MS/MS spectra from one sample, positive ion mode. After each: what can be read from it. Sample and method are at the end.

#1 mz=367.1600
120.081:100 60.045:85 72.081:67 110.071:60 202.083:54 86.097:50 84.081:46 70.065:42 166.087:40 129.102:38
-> Tentatively Ser-Asn-Phe, NC(=O)CC(NC(=O)C(N)CO)C(=O)NC(Cc1ccccc1)C(=O)O or a related isomer (C16H22N4O6, [M+H]+). (p = 0.53). Observed at 1.0 min.
Peaks: 60.045 = C2H6NO+ | 70.065 = C4H8N+ | 72.081 = C4H10N+ | 84.081 = C5H10N+ | 86.097 = C5H12N+ | 110.071 = C5H8N3+ | 120.081 = C8H10N+ | 129.102 = C6H13N2O+ | 166.087 = C9H12NO2+ | 202.083 = C7H12N3O4+
Candidates for C16H22N4O6 [M+H]+, with the chance of each: 0.53 Ser-Asn-Phe, NC(=O)CC(NC(=O)C(N)CO)C(=O)NC(Cc1ccccc1)C(=O)O | 0.04 Asn-Ser-Phe, NC(=O)CC(N)C(=O)NC(CO)C(=O)NC(Cc1ccccc1)C(=O)O | 0.43 other

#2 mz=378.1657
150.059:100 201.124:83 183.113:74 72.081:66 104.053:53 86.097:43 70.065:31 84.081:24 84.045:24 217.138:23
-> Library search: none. Formula: undetermined. Low-mass fragments fit 86.097 C5H12N+, 84.081 C5H10N+, 84.045 C4H6NO+, 72.081 C4H10N+, 70.065 C4H8N+. Commonly read as 86.097 (leucine or isoleucine immonium), 84.081 (lysine or pipecolate immonium), 84.045 (glutamate or glutamine fragment), though other structures fit. Observed at 1.1 min.

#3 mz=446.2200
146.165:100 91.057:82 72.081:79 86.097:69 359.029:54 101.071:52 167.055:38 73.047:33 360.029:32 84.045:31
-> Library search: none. Formula: undetermined. Low-mass fragments fit 146.165 C7H20N3+, 101.071 C4H9N2O+, 86.097 C5H12N+, 84.045 C4H6NO+, 72.081 C4H10N+. Commonly read as 86.097 (leucine or isoleucine immonium), 84.045 (glutamate or glutamine fragment), though other structures fit. Observed at 1.2 min.

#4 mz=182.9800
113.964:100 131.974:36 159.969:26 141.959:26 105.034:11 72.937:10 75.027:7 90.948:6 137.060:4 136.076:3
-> Likely inorganic or metal-containing ion. (p = 0.80). Observed at 1.2 min.

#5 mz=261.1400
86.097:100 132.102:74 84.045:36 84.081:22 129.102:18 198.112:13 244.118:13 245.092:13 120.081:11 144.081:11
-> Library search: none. Formula: undetermined. Low-mass fragments fit 86.097 C5H12N+, 84.081 C5H10N+, 84.045 C4H6NO+. Commonly read as 86.097 (leucine or isoleucine immonium), 84.081 (lysine or pipecolate immonium), 84.045 (glutamate or glutamine fragment), though other structures fit. Observed at 1.2 min.

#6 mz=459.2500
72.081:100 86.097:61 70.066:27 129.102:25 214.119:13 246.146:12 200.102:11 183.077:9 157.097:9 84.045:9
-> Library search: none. Ranked ion formulas (unconfirmed): C25H35N2O6+, score 0.24. Low-mass fragments fit 86.097 C5H12N+, 84.045 C4H6NO+, 72.081 C4H10N+, 70.066 C4H8N+. Commonly read as 86.097 (leucine or isoleucine immonium), 70.066 (proline immonium), though other structures fit. Observed at 1.3 min.

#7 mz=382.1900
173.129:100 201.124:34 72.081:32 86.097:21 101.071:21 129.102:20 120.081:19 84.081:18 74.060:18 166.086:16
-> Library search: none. Formula: undetermined. Low-mass fragments fit 120.081 C8H10N+, 101.071 C4H9N2O+, 86.097 C5H12N+, 84.081 C5H10N+, 74.060 C3H8NO+, 72.081 C4H10N+. Commonly read as 120.081 (phenylalanine immonium), 86.097 (leucine or isoleucine immonium), 84.081 (lysine or pipecolate immonium), though other structures fit. Observed at 1.3 min.

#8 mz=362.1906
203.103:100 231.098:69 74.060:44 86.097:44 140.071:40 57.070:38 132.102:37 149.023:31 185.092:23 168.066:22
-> Tentatively Thr-Glu-Ile, CCC(C)C(NC(=O)C(CCC(=O)O)NC(=O)C(N)C(C)O)C(=O)O or a related isomer (C15H27N3O7, [M+H]+). Class: Polypeptides. (p = 0.51). Observed at 1.3 min.
Peaks: 57.070 = C4H9+ | 74.060 = C3H8NO+ | 86.097 = C5H12N+ | 132.102 = C6H14NO2+ | 140.071 = C7H10NO2+ | 149.023 = C8H5O3+ | 168.066 = C8H10NO3+ | 185.092 = C8H13N2O3+ | 203.103 = C8H15N2O4+ | 231.098 = C9H15N2O5+
Candidates for C15H27N3O7 [M+H]+, with the chance of each: 0.25 Thr-Glu-Leu, CC(C)CC(NC(=O)C(CCC(=O)O)NC(=O)C(N)C(C)O)C(=O)O | 0.09 Thr-Glu-Ile, CCC(C)C(NC(=O)C(CCC(=O)O)NC(=O)C(N)C(C)O)C(=O)O | 0.66 other

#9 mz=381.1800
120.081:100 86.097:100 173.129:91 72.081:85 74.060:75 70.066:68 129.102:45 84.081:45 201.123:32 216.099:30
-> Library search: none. Ranked ion formulas (unconfirmed): C22H25N2O4+, score 0.26. Low-mass fragments fit 120.081 C8H10N+, 86.097 C5H12N+, 84.081 C5H10N+, 74.060 C3H8NO+, 72.081 C4H10N+, 70.066 C4H8N+. Commonly read as 120.081 (phenylalanine immonium), 86.097 (leucine or isoleucine immonium), 84.081 (lysine or pipecolate immonium), though other structures fit. Observed at 1.3 min.

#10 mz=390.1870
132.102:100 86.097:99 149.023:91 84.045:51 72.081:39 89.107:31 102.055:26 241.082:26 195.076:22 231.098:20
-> Tentatively Glu-Glu-Leu, CC(C)CC(NC(=O)C(CCC(=O)O)NC(=O)C(N)CCC(=O)O)C(=O)O or a related isomer (C16H27N3O8, [M+H]+). (p = 0.51). Observed at 1.3 min.
Peaks: 72.081 = C4H10N+ | 84.045 = C4H6NO+ | 86.097 = C5H12N+ | 89.107 = C4H13N2+ | 102.055 = C4H8NO2+ | 132.102 = C6H14NO2+ | 149.023 = C8H5O3+ | 195.076 = C9H11N2O3+ | 231.098 = C9H15N2O5+ | 241.082 = C10H13N2O5+
Candidates for C16H27N3O8 [M+H]+, with the chance of each: 0.34 Glu-Glu-Leu, CC(C)CC(NC(=O)C(CCC(=O)O)NC(=O)C(N)CCC(=O)O)C(=O)O | 0.10 Glu-Glu-Ile, CCC(C)C(NC(=O)C(CCC(=O)O)NC(=O)C(N)CCC(=O)O)C(=O)O | 0.56 other

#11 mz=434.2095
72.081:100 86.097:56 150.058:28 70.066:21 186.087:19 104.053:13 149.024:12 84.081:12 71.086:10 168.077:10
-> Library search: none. Formula: undetermined. Low-mass fragments fit 168.077 C7H10N3O2+, 86.097 C5H12N+, 84.081 C5H10N+, 72.081 C4H10N+, 71.086 C5H11+, 70.066 C4H8N+. Commonly read as 86.097 (leucine or isoleucine immonium), 70.066 (proline immonium), though other structures fit. Observed at 1.3 min.

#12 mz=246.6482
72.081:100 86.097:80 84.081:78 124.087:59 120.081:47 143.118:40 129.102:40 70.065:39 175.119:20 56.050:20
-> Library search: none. Formula: undetermined. Observed at 1.4 min.

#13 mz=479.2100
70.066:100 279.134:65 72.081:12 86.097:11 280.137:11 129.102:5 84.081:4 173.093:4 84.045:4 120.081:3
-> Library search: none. Formula: undetermined. Low-mass fragments fit 86.097 C5H12N+, 72.081 C4H10N+, 70.066 C4H8N+. Commonly read as 70.066 (proline immonium), though other structures fit. Observed at 1.4 min.

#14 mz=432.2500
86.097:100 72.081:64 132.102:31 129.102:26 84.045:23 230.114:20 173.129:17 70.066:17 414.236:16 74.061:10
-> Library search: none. Ranked ion formulas (unconfirmed): C23H34N3O5+, score 0.65. If right, neutral C23H33N3O5, [M+H]+. Assuming C23H34N3O5+: peaks explained: 230.114 C9H16N3O4+, 173.129 C8H17N2O2+, 132.102 C6H14NO2+, 129.102 C6H13N2O+, 86.097 C5H12N+, 84.045 C4H6NO+, 74.061 C3H8NO+, 72.081 C4H10N+, 70.066 C4H8N+. Observed at 1.4 min.

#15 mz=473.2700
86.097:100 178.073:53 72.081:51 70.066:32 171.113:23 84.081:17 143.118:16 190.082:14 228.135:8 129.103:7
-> Ion formula probably C20H37N6O7+. (p = 0.66). Observed at 1.4 min.
Peaks: 70.066 = C4H8N+ | 72.081 = C4H10N+ | 84.081 = C5H10N+ | 86.097 = C5H12N+ | 129.103 = C6H13N2O+ | 143.118 = C7H15N2O+ | 171.113 = C8H15N2O2+ | 178.073 = C7H8N5O+ | 190.082 = C6H12N3O4+ | 228.135 = C10H18N3O3+

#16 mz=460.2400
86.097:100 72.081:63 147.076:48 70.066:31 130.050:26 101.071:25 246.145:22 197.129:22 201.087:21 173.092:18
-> C19H34N5O8+; most likely C19H33N5O8 as [M+H]+. No structure assigned. (p = 0.88). Observed at 1.4 min.
Peaks: 70.066 = C4H8N+ | 72.081 = C4H10N+ | 86.097 = C5H12N+ | 101.071 = C4H9N2O+ | 130.050 = C5H8NO3+ | 147.076 = C5H11N2O3+ | 173.092 = C7H13N2O3+ | 197.129 = C10H17N2O2+ | 201.087 = C8H13N2O4+ | 246.145 = C10H20N3O4+

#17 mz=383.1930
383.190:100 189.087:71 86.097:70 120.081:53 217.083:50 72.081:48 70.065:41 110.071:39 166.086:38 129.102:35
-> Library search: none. Ranked ion formulas (unconfirmed): C17H27N4O6+, score 0.14. Low-mass fragments fit 120.081 C8H10N+, 86.097 C5H12N+, 72.081 C4H10N+, 70.065 C4H8N+. Commonly read as 120.081 (phenylalanine immonium), 86.097 (leucine or isoleucine immonium), 70.065 (proline immonium), though other structures fit. Observed at 1.5 min.

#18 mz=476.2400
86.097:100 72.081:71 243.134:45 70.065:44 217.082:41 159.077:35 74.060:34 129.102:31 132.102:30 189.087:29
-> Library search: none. Ranked ion formulas (unconfirmed): C24H34N3O7+, score 0.12. Low-mass fragments fit 159.077 C6H11N2O3+, 86.097 C5H12N+, 74.060 C3H8NO+, 72.081 C4H10N+, 70.065 C4H8N+. Commonly read as 86.097 (leucine or isoleucine immonium), 70.065 (proline immonium), though other structures fit. Observed at 1.5 min.

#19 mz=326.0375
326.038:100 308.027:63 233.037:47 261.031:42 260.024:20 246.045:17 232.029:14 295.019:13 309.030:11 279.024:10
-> [M+H]+ of C11H11N5O3S2, probably Urothion, CSc1c(C(O)CO)sc2nc3nc(N)[nH]c(=O)c3nc12. Class: Pteridines and derivatives. (p = 0.77). Observed at 1.5 min.
Peaks: 232.029 = C9H6N5OS+ (C2H6O2S lost) | 233.037 = C9H7N5OS+• | 246.045 = C10H8N5OS+ (CH4O2S lost) | 260.024 = C10H6N5O2S+ (CH6OS lost) | 261.031 = C10H7N5O2S+• | 279.024 = C10H9N5OS2+• | 295.019 = C10H9N5O2S2+• | 308.027 = C11H10N5O2S2+ (H2O lost) | 326.038 = C11H12N5O3S2+ (precursor)
Candidates for C11H11N5O3S2 [M+H]+, with the chance of each: 0.77 Urothion, CSc1c(C(O)CO)sc2nc3nc(N)[nH]c(=O)c3nc12 | 0.23 other

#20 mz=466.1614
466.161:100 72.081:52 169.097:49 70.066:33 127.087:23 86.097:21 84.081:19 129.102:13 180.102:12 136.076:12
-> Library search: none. Ranked ion formulas (unconfirmed): C24H24N3O7+, score 0.32. Low-mass fragments fit 86.097 C5H12N+, 84.081 C5H10N+, 72.081 C4H10N+, 70.066 C4H8N+. Commonly read as 86.097 (leucine or isoleucine immonium), 84.081 (lysine or pipecolate immonium), 70.066 (proline immonium), though other structures fit. Observed at 1.5 min.

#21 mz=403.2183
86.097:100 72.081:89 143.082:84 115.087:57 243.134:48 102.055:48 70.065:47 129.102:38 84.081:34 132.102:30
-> Ion formula probably C17H31N4O7+. (p = 0.53). Observed at 1.5 min.
Peaks: 70.065 = C4H8N+ | 72.081 = C4H10N+ | 84.081 = C5H10N+ | 86.097 = C5H12N+ | 102.055 = C4H8NO2+ | 115.087 = C5H11N2O+ | 129.102 = C6H13N2O+ | 132.102 = C6H14NO2+ | 143.082 = C6H11N2O2+ | 243.134 = C11H19N2O4+

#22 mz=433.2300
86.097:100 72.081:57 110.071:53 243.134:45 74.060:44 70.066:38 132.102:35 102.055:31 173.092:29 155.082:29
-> C18H33N4O8+; most likely C18H32N4O8 as [M+H]+. No structure assigned. A better scan would help confirm this. (p = 0.91). Observed at 1.5 min.
Peaks: 70.066 = C4H8N+ | 72.081 = C4H10N+ | 74.060 = C3H8NO+ | 86.097 = C5H12N+ | 102.055 = C4H8NO2+ | 110.071 = C5H8N3+ | 132.102 = C6H14NO2+ | 155.082 = C7H11N2O2+ | 173.092 = C7H13N2O3+ | 243.134 = C11H19N2O4+

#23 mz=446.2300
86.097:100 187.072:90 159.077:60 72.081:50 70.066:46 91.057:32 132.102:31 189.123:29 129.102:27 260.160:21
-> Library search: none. Formula: undetermined. Low-mass fragments fit 159.077 C6H11N2O3+, 86.097 C5H12N+, 72.081 C4H10N+, 70.066 C4H8N+. Commonly read as 86.097 (leucine or isoleucine immonium), 70.066 (proline immonium), though other structures fit. Observed at 1.6 min.

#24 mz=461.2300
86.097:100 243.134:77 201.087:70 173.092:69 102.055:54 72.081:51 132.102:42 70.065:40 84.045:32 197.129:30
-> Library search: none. Ranked ion formulas (unconfirmed): C24H33N2O7+, score 0.13. Low-mass fragments fit 102.055 C4H8NO2+, 86.097 C5H12N+, 84.045 C4H6NO+, 72.081 C4H10N+, 70.065 C4H8N+. Commonly read as 86.097 (leucine or isoleucine immonium), 84.045 (glutamate or glutamine fragment), 70.065 (proline immonium), though other structures fit. Observed at 1.6 min.

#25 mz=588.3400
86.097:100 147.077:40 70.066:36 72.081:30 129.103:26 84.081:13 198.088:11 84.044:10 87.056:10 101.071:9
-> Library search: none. Formula: undetermined. Low-mass fragments fit 147.077 C5H11N2O3+, 101.071 C4H9N2O+, 87.056 C3H7N2O+, 86.097 C5H12N+, 84.081 C5H10N+, 84.044 C4H6NO+, 72.081 C4H10N+, 70.066 C4H8N+. Commonly read as 86.097 (leucine or isoleucine immonium), 70.066 (proline immonium), though other structures fit. Observed at 1.6 min.

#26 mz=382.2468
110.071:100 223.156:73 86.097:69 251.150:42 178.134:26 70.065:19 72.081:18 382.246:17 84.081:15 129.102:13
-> Tentatively CCC(C)C(NC(=O)C(Cc1cnc[nH]1)NC(=O)C(N)CC(C)C)C(=O)O or a related isomer (C18H31N5O4, [M+H]+). (p = 0.52). Observed at 1.7 min.
Peaks: 70.065 = C4H8N+ | 72.081 = C4H10N+ | 84.081 = C5H10N+ | 86.097 = C5H12N+ | 110.071 = C5H8N3+ | 129.102 = C6H13N2O+ | 178.134 = C10H16N3+ | 223.156 = C11H19N4O+ | 251.150 = C12H19N4O2+ | 382.246 = C18H32N5O4+ (precursor)

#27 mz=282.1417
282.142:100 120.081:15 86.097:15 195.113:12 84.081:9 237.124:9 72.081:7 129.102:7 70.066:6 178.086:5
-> C11H21N3NaO4+; most likely C11H21N3O4 as [M+Na]+. No structure assigned. Another ion of the same compound would help confirm this. (p = 0.77). Observed at 1.7 min.
Peaks: 70.066 = C4H8N+ | 72.081 = C4H10N+ | 84.081 = C5H10N+ | 86.097 = C5H12N+ | 120.081 = C8H10N+ | 129.102 = C6H13N2O+ | 178.086 = C10H12NO2+ | 195.113 = C10H15N2O2+ (CH6NNaO2 lost) | 282.142 = C11H21N3NaO4+ (precursor)

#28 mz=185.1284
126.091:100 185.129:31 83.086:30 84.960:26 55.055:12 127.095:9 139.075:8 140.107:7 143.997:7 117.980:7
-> C9H17N2O2+; most likely C9H16N2O2 as [M+H]+. No structure assigned. A better scan would help confirm this. (p = 0.71). Observed at 1.7 min.
Peaks: 55.055 = C4H7+ | 83.086 = C6H11+ | 126.091 = C7H12NO+ (C2H5NO lost) | 139.075 = C8H11O2+ (CH6N2 lost) | 140.107 = C8H14NO+ (CH3NO lost) | 185.129 = C9H17N2O2+ (precursor)

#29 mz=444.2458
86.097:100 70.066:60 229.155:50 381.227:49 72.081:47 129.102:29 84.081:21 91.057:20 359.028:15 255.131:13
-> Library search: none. Formula: undetermined. Low-mass fragments fit 86.097 C5H12N+, 84.081 C5H10N+, 72.081 C4H10N+, 70.066 C4H8N+. Commonly read as 86.097 (leucine or isoleucine immonium), 84.081 (lysine or pipecolate immonium), 70.066 (proline immonium), though other structures fit. Observed at 1.7 min.

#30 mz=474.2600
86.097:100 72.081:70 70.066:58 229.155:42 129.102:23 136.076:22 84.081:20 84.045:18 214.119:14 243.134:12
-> Ion formula probably C20H36N5O8+. (p = 0.51). Observed at 1.7 min.
Peaks: 70.066 = C4H8N+ | 72.081 = C4H10N+ | 84.045 = C4H6NO+ | 84.081 = C5H10N+ | 86.097 = C5H12N+ | 129.102 = C6H13N2O+ | 136.076 = C8H10NO+ | 214.119 = C9H16N3O3+ | 229.155 = C11H21N2O3+ | 243.134 = C11H19N2O4+

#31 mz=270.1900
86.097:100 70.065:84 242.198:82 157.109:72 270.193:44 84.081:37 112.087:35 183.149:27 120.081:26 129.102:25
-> Ion formula probably C12H24N5O2+. (p = 0.79). Observed at 1.8 min.
Peaks: 70.065 = C4H8N+ | 84.081 = C5H10N+ | 86.097 = C5H12N+ | 112.087 = C5H10N3+ | 120.081 = C8H10N+ | 129.102 = C6H13N2O+ | 157.109 = C6H13N4O+ | 183.149 = C10H19N2O+ (C2H5N3O lost) | 242.198 = C11H24N5O+ (CO lost) | 270.193 = C12H24N5O2+ (precursor)

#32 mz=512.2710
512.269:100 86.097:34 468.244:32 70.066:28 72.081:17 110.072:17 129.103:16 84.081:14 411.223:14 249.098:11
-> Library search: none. Formula: undetermined. Low-mass fragments fit 129.103 C6H13N2O+, 86.097 C5H12N+, 84.081 C5H10N+, 72.081 C4H10N+, 70.066 C4H8N+. Commonly read as 86.097 (leucine or isoleucine immonium), 84.081 (lysine or pipecolate immonium), 70.066 (proline immonium), though other structures fit. Observed at 1.9 min.

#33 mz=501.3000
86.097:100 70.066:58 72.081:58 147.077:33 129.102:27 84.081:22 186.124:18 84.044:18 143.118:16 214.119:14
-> Ion formula probably C22H41N6O7+. Another ion of the same compound would help confirm this. (p = 0.58). Observed at 1.9 min.
Peaks: 70.066 = C4H8N+ | 72.081 = C4H10N+ | 84.044 = C4H6NO+ | 84.081 = C5H10N+ | 86.097 = C5H12N+ | 129.102 = C6H13N2O+ | 143.118 = C7H15N2O+ | 147.077 = C5H11N2O3+ | 186.124 = C8H16N3O2+ | 214.119 = C9H16N3O3+

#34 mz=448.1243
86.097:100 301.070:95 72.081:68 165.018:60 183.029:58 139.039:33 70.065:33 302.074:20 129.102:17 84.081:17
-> C21H22NO10+; most likely C21H21NO10 as [M+H]+. No structure assigned. (p = 0.77). Observed at 2.0 min.
Peaks: 70.065 = C4H8N+ | 72.081 = C4H10N+ | 84.081 = C5H10N+ | 86.097 = C5H12N+ | 139.039 = C7H7O3+ | 165.018 = C8H5O4+ | 183.029 = C8H7O5+ | 301.070 = C16H13O6+

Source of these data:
Organism or sample type: Rattus norvegicus
MS platform: Q Exactive
Study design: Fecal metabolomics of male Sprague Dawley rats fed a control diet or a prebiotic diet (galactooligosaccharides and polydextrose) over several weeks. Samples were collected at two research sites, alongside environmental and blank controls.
Material: feces
Data set: ONR RatStudy
